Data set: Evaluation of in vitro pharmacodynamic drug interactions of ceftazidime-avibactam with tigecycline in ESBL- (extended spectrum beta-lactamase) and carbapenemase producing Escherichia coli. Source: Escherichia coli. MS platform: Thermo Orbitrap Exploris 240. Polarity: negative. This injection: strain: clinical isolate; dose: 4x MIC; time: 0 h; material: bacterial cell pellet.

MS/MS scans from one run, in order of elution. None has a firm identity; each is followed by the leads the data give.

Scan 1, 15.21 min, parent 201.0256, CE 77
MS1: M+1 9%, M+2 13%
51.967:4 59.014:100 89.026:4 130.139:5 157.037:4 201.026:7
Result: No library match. Ranked ion formulas (unconfirmed): C5H13O4S2-, score 0.08.

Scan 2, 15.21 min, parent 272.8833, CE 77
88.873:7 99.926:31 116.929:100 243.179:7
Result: Likely inorganic or metal-containing ion. (p = 0.65)

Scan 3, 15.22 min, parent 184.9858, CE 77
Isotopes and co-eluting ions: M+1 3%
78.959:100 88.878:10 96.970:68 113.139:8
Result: [M-H]- of C3H7O7P; a weak lead is 3-phosphoglyceric acid, O=C(O)C(O)COP(=O)(O)O or something close to it. (p = 0.52).
Assigned peaks: m/z 78.959 O3P-; m/z 96.970 H2O4P-
Structure candidates for C3H7O7P [M-H]-, most likely first: 3-phosphoglyceric acid, O=C(O)C(O)COP(=O)(O)O: 0.41; 2-phosphoglyceric acid, O=C(O)C(CO)OP(=O)(O)O: 0.15; something else: 0.44
